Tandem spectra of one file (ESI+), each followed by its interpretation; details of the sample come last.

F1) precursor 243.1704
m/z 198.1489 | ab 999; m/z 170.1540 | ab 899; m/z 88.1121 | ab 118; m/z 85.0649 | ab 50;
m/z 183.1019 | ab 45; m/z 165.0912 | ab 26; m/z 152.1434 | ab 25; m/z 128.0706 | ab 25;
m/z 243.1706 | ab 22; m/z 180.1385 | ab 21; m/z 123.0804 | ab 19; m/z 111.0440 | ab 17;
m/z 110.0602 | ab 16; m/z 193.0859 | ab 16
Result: C12H23N2O3+; most likely C12H22N2O3 as [M+H]+. No structure assigned. Confidence 0.74. Retention time: 350 s.
Annotated peaks: 85.0649 C5H9O+; 88.1121 C5H14N+; 170.1540 C10H20NO+ loss of C2H3NO2; 183.1019 C10H15O3+ loss of C2H8N2; 198.1489 C11H20NO2+ loss of CH3NO; 243.1706 precursor

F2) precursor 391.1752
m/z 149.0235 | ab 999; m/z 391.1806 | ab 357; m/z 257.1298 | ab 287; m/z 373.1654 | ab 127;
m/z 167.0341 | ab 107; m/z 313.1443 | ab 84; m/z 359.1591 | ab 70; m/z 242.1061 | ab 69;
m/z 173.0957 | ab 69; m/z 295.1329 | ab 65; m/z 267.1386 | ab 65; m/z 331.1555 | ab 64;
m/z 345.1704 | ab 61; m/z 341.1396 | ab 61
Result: Tentatively Salvinorin B, COC(=O)C1CC(O)C(=O)C2C1(C)CCC1C(=O)OC(c3ccoc3)CC12C (C21H26O7, [M+H]+). Confidence 0.67. Retention time: 377 s.
Annotated peaks: 149.0235 C8H5O3+; 167.0341 C8H7O4+; 173.0957 C12H13O+; 267.1386 C18H19O2+; 295.1329 C19H19O3+ loss of C2H8O4; 313.1443 C19H21O4+ loss of C2H6O3; 341.1396 C20H21O5+ loss of CH6O2; 345.1704 C20H25O5+ loss of CH2O2; 373.1654 C21H25O6+ loss of H2O
Ranked candidates for C21H26O7 [M+H]+: Salvinorin B, COC(=O)C1CC(O)C(=O)C2C1(C)CCC1C(=O)OC(c3ccoc3)CC12C (0.67); none of these (0.33)

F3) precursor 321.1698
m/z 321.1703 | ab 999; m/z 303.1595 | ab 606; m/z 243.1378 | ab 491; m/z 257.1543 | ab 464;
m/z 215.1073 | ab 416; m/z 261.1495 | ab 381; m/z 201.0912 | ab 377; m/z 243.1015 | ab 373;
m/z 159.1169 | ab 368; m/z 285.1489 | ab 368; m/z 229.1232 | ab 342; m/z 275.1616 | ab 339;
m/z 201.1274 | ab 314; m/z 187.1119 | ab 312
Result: C18H25O5+; most likely C18H24O5 as [M+H]+. No structure assigned. Confidence 0.87. Retention time: 396 s.
Annotated peaks: 159.1169 C12H15+; 187.1119 C13H15O+; 201.0912 C13H13O2+; 201.1274 C14H17O+; 215.1073 C14H15O2+; 229.1232 C15H17O2+ loss of C3H8O3; 243.1015 C15H15O3+ loss of C3H10O2; 243.1378 C16H19O2+ loss of C2H6O3; 257.1543 C17H21O2+ loss of CH2O2 + H2O; 261.1495 C16H21O3+ loss of C2H4O2; 285.1489 C18H21O3+ loss of 2 H2O; 303.1595 C18H23O4+ loss of H2O; 321.1703 precursor

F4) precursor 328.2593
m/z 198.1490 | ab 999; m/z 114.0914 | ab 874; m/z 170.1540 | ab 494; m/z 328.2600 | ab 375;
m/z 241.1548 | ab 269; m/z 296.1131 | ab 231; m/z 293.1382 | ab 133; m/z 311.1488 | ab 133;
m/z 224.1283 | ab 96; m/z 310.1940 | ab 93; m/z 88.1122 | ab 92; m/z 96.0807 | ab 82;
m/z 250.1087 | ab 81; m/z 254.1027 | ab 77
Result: C17H34N3O3+; most likely C17H33N3O3 as [M+H]+. No structure assigned. Confidence 0.85. Retention time: 323 s.
Annotated peaks: 88.1122 C5H14N+; 96.0807 C6H10N+; 114.0914 C6H12NO+; 170.1540 C10H20NO+; 198.1490 C11H20NO2+; 241.1548 C12H21N2O3+ loss of C5H13N; 328.2600 precursor

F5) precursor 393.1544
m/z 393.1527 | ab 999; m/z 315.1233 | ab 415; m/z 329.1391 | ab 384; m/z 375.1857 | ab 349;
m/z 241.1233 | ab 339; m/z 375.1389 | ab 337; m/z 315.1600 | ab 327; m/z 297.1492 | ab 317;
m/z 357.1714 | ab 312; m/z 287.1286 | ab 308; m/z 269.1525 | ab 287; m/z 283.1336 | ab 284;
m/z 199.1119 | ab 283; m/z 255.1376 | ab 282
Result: C20H25O8+; most likely C20H24O8 as [M+H]+. No structure assigned. Confidence 0.87. Retention time: 362 s.
Annotated peaks: 199.1119 C14H15O+; 241.1233 C16H17O2+; 255.1376 C17H19O2+; 283.1336 C18H19O3+; 287.1286 C17H19O4+; 297.1492 C19H21O3+ loss of CH4O5; 315.1233 C18H19O5+ loss of C2H6O3; 315.1600 C19H23O4+ loss of CH2O4; 329.1391 C19H21O5+ loss of CH2O2 + H2O; 393.1527 precursor

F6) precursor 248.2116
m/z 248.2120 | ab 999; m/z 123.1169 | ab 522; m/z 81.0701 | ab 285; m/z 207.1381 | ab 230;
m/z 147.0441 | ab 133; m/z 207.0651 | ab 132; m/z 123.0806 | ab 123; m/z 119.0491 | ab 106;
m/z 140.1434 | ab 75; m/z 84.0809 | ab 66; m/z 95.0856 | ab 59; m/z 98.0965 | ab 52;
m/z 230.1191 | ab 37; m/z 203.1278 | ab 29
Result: C15H26N3+; most likely C15H25N3 as [M+H]+. No structure assigned. Confidence 0.79. Retention time: 369 s.
Annotated peaks: 81.0701 C6H9+; 84.0809 C5H10N+; 95.0856 C7H11+; 98.0965 C6H12N+; 123.1169 C9H15+; 140.1434 C9H18N+; 248.2120 precursor

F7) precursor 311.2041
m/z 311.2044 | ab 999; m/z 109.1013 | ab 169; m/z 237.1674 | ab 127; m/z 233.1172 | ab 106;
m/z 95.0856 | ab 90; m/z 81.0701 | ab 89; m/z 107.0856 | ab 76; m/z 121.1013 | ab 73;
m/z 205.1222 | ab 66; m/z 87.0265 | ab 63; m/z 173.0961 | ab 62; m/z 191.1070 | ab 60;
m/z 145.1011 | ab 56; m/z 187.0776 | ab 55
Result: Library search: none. No formula scored well. Small ions: 121.1013 C9H13+, 109.1013 C8H13+, 107.0856 C8H11+, 95.0856 C7H11+, 81.0701 C6H9+. Retention time: 387 s.

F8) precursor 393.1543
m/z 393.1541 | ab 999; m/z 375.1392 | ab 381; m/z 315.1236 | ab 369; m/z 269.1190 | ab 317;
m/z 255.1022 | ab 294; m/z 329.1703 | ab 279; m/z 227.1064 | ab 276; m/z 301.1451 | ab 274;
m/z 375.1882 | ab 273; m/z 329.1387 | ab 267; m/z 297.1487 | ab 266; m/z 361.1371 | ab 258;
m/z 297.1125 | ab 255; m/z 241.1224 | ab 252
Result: C20H25O8+; most likely C20H24O8 as [M+H]+. No structure assigned. Confidence 0.87. Retention time: 339 s.
Annotated peaks: 227.1064 C15H15O2+; 241.1224 C16H17O2+; 255.1022 C16H15O3+; 297.1125 C18H17O4+ loss of C2H8O4; 297.1487 C19H21O3+ loss of CH4O5; 315.1236 C18H19O5+ loss of C2H6O3; 329.1387 C19H21O5+ loss of CH2O2 + H2O; 393.1541 precursor

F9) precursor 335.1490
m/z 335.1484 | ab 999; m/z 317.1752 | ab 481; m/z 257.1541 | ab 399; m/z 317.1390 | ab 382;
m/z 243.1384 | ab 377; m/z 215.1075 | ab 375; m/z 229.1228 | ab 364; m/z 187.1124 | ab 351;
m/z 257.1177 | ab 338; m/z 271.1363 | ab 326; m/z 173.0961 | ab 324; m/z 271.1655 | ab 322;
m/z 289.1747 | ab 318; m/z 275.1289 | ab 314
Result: C18H23O6+; most likely C18H22O6 as [M+H]+. No structure assigned. Confidence 0.72. Retention time: 423 s.
Annotated peaks: 173.0961 C12H13O+; 187.1124 C13H15O+; 215.1075 C14H15O2+; 229.1228 C15H17O2+; 243.1384 C16H19O2+ loss of C2H4O4; 257.1177 C16H17O3+ loss of C2H6O3; 257.1541 C17H21O2+ loss of CH2O4; 275.1289 C16H19O4+ loss of C2H4O2; 317.1390 C18H21O5+ loss of H2O; 335.1484 precursor

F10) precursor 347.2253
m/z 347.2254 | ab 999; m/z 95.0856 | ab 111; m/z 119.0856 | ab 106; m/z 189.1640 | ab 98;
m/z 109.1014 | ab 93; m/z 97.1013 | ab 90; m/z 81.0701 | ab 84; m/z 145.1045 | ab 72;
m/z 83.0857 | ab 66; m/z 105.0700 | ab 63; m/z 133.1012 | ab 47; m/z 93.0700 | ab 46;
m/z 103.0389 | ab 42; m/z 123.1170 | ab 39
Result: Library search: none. Tentative formulas, best first: C18H35O4S+ (92% of fragment height). Small ions: 133.1012 C10H13+, 123.1170 C9H15+, 119.0856 C9H11+, 109.1014 C8H13+, 105.0700 C8H9+, 103.0389 C4H7O3+, 97.1013 C7H13+, 95.0856 C7H11+, 93.0700 C7H9+, 83.0857 C6H11+, 81.0701 C6H9+. Retention time: 388 s.

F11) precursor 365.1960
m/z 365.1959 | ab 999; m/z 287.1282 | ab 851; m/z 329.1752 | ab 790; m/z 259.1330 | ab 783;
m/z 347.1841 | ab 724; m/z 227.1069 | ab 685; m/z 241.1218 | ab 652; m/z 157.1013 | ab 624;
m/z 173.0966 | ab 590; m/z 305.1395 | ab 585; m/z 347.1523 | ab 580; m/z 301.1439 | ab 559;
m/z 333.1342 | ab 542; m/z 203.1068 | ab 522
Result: C20H29O6+; most likely C20H28O6 as [M+H]+. No structure assigned. Confidence 0.83. Retention time: 420 s.
Annotated peaks: 157.1013 C12H13+; 173.0966 C12H13O+; 203.1068 C13H15O2+; 259.1330 C16H19O3+; 287.1282 C17H19O4+ loss of C3H10O2; 301.1439 C18H21O4+ loss of C2H8O2; 305.1395 C17H21O5+ loss of C3H8O; 329.1752 C20H25O4+ loss of 2 H2O; 365.1959 precursor

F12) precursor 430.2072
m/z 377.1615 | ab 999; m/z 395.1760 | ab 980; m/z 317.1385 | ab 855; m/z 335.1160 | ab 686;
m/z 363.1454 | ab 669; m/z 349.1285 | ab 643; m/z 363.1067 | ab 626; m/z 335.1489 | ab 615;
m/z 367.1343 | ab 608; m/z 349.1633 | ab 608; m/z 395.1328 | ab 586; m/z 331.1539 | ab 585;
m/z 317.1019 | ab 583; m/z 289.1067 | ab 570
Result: C20H32NO9+; most likely C20H28O9 as [M+NH4]+. No structure assigned. Confidence 0.95. Retention time: 341 s.
Annotated peaks: 317.1019 C17H17O6+; 317.1385 C18H21O5+; 331.1539 C19H23O5+ loss of CH9NO4; 335.1489 C18H23O6+ loss of C2H9NO3; 349.1285 C18H21O7+ loss of C2H11NO2

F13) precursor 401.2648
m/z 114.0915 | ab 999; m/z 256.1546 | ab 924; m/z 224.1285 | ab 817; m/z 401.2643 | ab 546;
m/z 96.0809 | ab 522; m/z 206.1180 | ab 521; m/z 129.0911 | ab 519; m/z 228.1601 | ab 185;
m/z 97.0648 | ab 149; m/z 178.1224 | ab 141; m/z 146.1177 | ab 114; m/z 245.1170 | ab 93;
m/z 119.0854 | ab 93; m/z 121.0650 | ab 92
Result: Tentatively COC(=O)CCCCCNC(=O)CCCCC(=O)NCCCCCC(=O)OC (C20H36N2O6, [M+H]+). Class: Fatty Acyls. Confidence 0.60. Retention time: 399 s.
Annotated peaks: 96.0809 C6H10N+; 97.0648 C6H9O+; 114.0915 C6H12NO+; 119.0854 C9H11+; 121.0650 C8H9O+; 129.0911 C7H13O2+; 146.1177 C7H16NO2+; 178.1224 C11H16NO+; 206.1180 C12H16NO2+; 224.1285 C12H18NO3+; 228.1601 C12H22NO3+; 256.1546 C13H22NO4+; 401.2643 precursor
Ranked candidates for C20H36N2O6 [M+H]+: COC(=O)CCCCCNC(=O)CCCCC(=O)NCCCCCC(=O)OC (0.60); none of these (0.40)

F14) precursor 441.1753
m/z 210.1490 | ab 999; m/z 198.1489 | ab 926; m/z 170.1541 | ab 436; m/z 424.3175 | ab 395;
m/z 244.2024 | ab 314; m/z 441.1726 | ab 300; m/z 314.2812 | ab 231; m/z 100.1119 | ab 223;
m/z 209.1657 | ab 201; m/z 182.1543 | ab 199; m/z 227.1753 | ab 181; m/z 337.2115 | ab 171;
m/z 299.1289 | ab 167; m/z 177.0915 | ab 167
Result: Ion formula probably C21H29O10+. Another ion of the same compound would help confirm this. Much of the strong signal is not assigned to this ion. Retention time: 356 s.

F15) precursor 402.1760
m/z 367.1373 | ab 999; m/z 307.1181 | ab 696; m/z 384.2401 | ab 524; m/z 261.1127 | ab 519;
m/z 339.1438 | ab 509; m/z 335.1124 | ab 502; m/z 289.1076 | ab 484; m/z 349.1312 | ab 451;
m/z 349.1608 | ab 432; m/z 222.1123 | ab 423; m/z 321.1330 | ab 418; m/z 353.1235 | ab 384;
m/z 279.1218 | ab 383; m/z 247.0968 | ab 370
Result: Composition C18H28NO9+; not identified further. Confidence 1.00. Retention time: 330 s.
Annotated peaks: 222.1123 C12H16NO3+; 261.1127 C15H17O4+; 289.1076 C16H17O5+; 307.1181 C16H19O6+ loss of C2H9NO3; 321.1330 C17H21O6+ loss of CH7NO3; 335.1124 C17H19O7+ loss of CH9NO2; 339.1438 C17H23O7+ loss of CH5NO2; 353.1235 C17H21O8+ loss of CH7NO

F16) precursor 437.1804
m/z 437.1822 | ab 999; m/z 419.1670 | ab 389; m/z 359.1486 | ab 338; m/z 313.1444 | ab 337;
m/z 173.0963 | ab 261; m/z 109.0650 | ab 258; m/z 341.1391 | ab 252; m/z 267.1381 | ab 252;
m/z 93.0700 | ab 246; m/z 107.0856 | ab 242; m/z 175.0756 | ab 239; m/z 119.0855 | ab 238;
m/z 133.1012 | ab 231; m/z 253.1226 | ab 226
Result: Ion formula probably C22H29O9+. Confidence 0.80. Retention time: 389 s.
Annotated peaks: 93.0700 C7H9+; 107.0856 C8H11+; 109.0650 C7H9O+; 119.0855 C9H11+; 133.1012 C10H13+; 173.0963 C12H13O+; 175.0756 C11H11O2+; 253.1226 C17H17O2+; 267.1381 C18H19O2+; 313.1444 C19H21O4+; 341.1391 C20H21O5+ loss of C2H8O4; 359.1486 C20H23O6+ loss of C2H6O3; 437.1822 precursor
Ranked candidates for C22H28O9 [M+H]+: holocanthone, CC(=O)OC1C(=O)OC2CC3C(C)=CC(=O)C(O)C3(C)C3C4(O)OCC23C1C(C)C4O (0.37); none of these (0.63)

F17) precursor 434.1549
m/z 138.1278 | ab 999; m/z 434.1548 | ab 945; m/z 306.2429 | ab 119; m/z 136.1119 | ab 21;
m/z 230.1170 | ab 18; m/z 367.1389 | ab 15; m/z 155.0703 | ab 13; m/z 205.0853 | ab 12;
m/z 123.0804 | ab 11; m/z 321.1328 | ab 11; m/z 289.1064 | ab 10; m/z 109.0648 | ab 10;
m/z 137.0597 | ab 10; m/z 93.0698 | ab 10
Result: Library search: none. Tentative formulas, best first: C20H24N3O8+ (88% of fragment height). Small ions: 138.1278 C9H16N+. Retention time: 354 s.

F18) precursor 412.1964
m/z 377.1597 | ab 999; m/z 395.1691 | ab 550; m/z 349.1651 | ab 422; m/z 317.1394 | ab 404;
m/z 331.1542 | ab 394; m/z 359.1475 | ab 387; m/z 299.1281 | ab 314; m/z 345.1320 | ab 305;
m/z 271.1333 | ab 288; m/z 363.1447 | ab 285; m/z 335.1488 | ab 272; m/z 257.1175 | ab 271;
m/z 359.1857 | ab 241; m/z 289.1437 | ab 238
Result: Ion formula probably C20H30NO8+. Another ion of the same compound would help confirm this. Confidence 0.87. Retention time: 380 s.
Annotated peaks: 271.1333 C17H19O3+; 289.1437 C17H21O4+; 299.1281 C18H19O4+; 317.1394 C18H21O5+ loss of C2H9NO3; 331.1542 C19H23O5+ loss of CH7NO3; 335.1488 C18H23O6+ loss of C2H7NO2; 349.1651 C19H25O6+ loss of CH5NO2; 363.1447 C19H23O7+ loss of CH7NO; 377.1597 C20H25O7+ loss of H2O + NH3; 395.1691 C20H27O8+ loss of NH3

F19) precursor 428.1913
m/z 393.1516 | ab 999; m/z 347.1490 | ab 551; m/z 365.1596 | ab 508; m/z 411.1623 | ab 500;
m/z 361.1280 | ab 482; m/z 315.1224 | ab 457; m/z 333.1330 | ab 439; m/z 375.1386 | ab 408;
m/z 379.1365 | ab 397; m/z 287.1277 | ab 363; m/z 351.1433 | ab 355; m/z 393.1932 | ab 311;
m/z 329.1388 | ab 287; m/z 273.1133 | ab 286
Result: C20H30NO9+; most likely C20H26O9 as [M+NH4]+. No structure assigned. Confidence 0.95. Retention time: 352 s.
Annotated peaks: 287.1277 C17H19O4+; 315.1224 C18H19O5+; 329.1388 C19H21O5+ loss of CH9NO4; 333.1330 C18H21O6+ loss of C2H9NO3; 347.1490 C19H23O6+ loss of CH7NO3; 351.1433 C18H23O7+ loss of C2H7NO2; 361.1280 C19H21O7+ loss of CH9NO2; 365.1596 C19H25O7+ loss of CH5NO2

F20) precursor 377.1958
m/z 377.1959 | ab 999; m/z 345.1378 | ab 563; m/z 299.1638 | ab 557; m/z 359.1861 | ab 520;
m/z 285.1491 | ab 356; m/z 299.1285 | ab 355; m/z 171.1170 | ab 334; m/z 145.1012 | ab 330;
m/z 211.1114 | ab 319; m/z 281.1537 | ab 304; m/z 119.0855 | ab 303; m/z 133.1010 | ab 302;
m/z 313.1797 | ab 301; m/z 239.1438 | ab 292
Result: Composition C21H29O6+; not identified further. This scan alone may not settle the call. Confidence 0.97. Retention time: 451 s.
Annotated peaks: 119.0855 C9H11+; 133.1010 C10H13+; 145.1012 C11H13+; 171.1170 C13H15+; 211.1114 C15H15O+; 239.1438 C17H19O+; 281.1537 C19H21O2+ loss of C2H8O4; 285.1491 C18H21O3+ loss of C3H8O3; 299.1285 C18H19O4+ loss of C3H10O2; 299.1638 C19H23O3+ loss of C2H6O3; 313.1797 C20H25O3+ loss of CH2O2 + H2O; 359.1861 C21H27O5+ loss of H2O; 377.1959 precursor

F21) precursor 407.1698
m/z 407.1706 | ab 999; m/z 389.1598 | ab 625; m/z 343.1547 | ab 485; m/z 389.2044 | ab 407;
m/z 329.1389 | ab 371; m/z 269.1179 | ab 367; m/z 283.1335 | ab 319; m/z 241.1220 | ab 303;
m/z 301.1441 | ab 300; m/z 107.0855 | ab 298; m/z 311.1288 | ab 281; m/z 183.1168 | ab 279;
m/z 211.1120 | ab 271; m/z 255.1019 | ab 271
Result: C21H27O8+; most likely C21H26O8 as [M+H]+. No structure assigned. Confidence 0.73. Retention time: 345 s.
Annotated peaks: 107.0855 C8H11+; 183.1168 C14H15+; 211.1120 C15H15O+; 241.1220 C16H17O2+; 255.1019 C16H15O3+; 269.1179 C17H17O3+; 283.1335 C18H19O3+; 301.1441 C18H21O4+; 311.1288 C19H19O4+ loss of C2H8O4; 329.1389 C19H21O5+ loss of C2H6O3; 343.1547 C20H23O5+ loss of CH2O2 + H2O; 389.1598 C21H25O7+ loss of H2O; 407.1706 precursor

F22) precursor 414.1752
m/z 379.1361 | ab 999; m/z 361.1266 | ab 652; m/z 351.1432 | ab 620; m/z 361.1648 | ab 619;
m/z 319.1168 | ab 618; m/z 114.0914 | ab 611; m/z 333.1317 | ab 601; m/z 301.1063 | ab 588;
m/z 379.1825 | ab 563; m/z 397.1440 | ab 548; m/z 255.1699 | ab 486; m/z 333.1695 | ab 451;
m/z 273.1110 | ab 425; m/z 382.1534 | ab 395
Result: Composition C19H28NO9+; not identified further. Retention time: 322 s.

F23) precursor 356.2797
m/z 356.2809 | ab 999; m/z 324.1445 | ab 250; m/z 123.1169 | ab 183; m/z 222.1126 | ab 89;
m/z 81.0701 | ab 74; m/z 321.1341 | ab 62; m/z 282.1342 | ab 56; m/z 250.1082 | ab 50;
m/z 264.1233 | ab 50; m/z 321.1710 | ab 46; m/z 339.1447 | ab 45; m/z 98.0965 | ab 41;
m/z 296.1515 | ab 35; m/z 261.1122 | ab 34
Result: Ion formula probably C20H38NO4+. Retention time: 383 s.

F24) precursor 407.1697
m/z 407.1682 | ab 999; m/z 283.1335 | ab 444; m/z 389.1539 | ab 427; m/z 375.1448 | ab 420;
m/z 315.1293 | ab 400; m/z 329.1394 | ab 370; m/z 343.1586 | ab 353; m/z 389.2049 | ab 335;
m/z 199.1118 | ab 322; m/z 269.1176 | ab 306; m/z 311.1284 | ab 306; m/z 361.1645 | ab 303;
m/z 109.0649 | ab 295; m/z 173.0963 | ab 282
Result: C21H27O8+; most likely C21H26O8 as [M+H]+. No structure assigned. Confidence 0.83. Retention time: 386 s.
Annotated peaks: 109.0649 C7H9O+; 173.0963 C12H13O+; 199.1118 C14H15O+; 269.1176 C17H17O3+; 283.1335 C18H19O3+; 311.1284 C19H19O4+ loss of C2H8O4; 329.1394 C19H21O5+ loss of C2H6O3; 361.1645 C20H25O6+ loss of CH2O2; 375.1448 C20H23O7+ loss of CH4O; 407.1682 precursor
Ranked candidates for C21H26O8 [M+H]+: C=C1C(O)C2(O)OCC34C(CC5C(C)=CC(=O)C(O)C5(C)C23)OC(=O)C(OC)C14 (0.06); Ailantinol A, COC(=O)C(C)C1CC(=O)OC2CC3C(C)=CC(=O)C(O)C3(C)C3C(=O)OCC213 (0.05); none of these (0.89)

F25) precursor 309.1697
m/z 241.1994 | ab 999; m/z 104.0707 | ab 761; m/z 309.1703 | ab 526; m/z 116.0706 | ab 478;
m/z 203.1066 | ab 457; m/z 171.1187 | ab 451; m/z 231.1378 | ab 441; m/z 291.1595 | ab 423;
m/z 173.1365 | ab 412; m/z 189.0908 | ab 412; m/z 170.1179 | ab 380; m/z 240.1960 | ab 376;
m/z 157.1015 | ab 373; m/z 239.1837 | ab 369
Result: Composition C17H25O5+; not identified further. This scan alone may not settle the call. Confidence 0.97. Retention time: 427 s.
Annotated peaks: 157.1015 C12H13+; 189.0908 C12H13O2+; 203.1066 C13H15O2+; 231.1378 C15H19O2+ loss of C2H6O3; 291.1595 C17H23O4+ loss of H2O; 309.1703 precursor

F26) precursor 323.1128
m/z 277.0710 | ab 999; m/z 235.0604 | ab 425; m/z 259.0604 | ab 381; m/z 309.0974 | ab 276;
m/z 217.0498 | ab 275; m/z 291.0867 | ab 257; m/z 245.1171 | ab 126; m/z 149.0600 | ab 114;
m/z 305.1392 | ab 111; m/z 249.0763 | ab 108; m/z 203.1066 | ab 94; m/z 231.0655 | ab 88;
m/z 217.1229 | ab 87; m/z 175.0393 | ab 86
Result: C16H19O7+; most likely C16H18O7 as [M+H]+. No structure assigned. Confidence 0.87. Retention time: 382 s.
Annotated peaks: 149.0600 C9H9O2+; 175.0393 C10H7O3+; 203.1066 C13H15O2+; 217.0498 C12H9O4+; 217.1229 C14H17O2+; 231.0655 C13H11O4+ loss of C3H8O3; 235.0604 C12H11O5+ loss of C4H8O2; 245.1171 C15H17O3+ loss of CH2O4; 249.0763 C13H13O5+ loss of C3H6O2; 259.0604 C14H11O5+ loss of C2H8O2; 277.0710 C14H13O6+ loss of C2H6O; 291.0867 C15H15O6+ loss of CH4O; 309.0974 C15H17O7+ loss of CH2

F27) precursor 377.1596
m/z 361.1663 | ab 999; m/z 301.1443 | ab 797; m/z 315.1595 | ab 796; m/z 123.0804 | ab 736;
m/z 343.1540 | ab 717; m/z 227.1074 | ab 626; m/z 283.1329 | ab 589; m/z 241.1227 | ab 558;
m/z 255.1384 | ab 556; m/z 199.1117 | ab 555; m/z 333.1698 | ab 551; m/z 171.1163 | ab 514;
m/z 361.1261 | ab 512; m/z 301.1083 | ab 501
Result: C20H25O7+; most likely C20H24O7 as [M+H]+. No structure assigned. Confidence 0.83. Retention time: 344 s.
Annotated peaks: 123.0804 C8H11O+; 171.1163 C13H15+; 199.1117 C14H15O+; 227.1074 C15H15O2+; 241.1227 C16H17O2+; 255.1384 C17H19O2+; 283.1329 C18H19O3+ loss of C2H6O4; 301.1443 C18H21O4+ loss of C2H4O3; 315.1595 C19H23O4+ loss of CH2O3; 333.1698 C19H25O5+ loss of CO2

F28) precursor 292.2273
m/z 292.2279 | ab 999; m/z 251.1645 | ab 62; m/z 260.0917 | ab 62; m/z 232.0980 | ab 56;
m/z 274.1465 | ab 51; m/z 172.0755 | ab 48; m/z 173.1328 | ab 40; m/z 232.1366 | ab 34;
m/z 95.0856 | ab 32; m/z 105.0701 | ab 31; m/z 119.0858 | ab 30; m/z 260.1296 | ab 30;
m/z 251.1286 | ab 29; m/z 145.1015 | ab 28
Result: Ion formula probably C18H30NO2+. Retention time: 387 s.

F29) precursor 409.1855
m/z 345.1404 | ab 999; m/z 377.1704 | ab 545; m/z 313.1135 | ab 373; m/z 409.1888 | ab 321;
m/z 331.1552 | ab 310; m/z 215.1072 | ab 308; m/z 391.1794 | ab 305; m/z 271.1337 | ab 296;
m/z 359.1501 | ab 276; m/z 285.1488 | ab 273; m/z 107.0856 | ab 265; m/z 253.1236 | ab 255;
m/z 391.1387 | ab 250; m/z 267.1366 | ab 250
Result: C21H29O8+; most likely C21H28O8 as [M+H]+. No structure assigned. Confidence 0.94. Retention time: 358 s.
Annotated peaks: 107.0856 C8H11+; 215.1072 C14H15O2+; 271.1337 C17H19O3+; 285.1488 C18H21O3+; 331.1552 C19H23O5+ loss of C2H6O3; 359.1501 C20H23O6+ loss of CH6O2; 409.1888 precursor

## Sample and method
Source given for the study: environmental samples
Mass spectrometer: Q Exactive
Preparation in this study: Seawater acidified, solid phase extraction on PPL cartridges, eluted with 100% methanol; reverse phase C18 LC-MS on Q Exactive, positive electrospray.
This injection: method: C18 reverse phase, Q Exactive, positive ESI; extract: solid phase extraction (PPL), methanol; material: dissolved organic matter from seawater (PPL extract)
Title: Lab ETNP 2017 and 2018
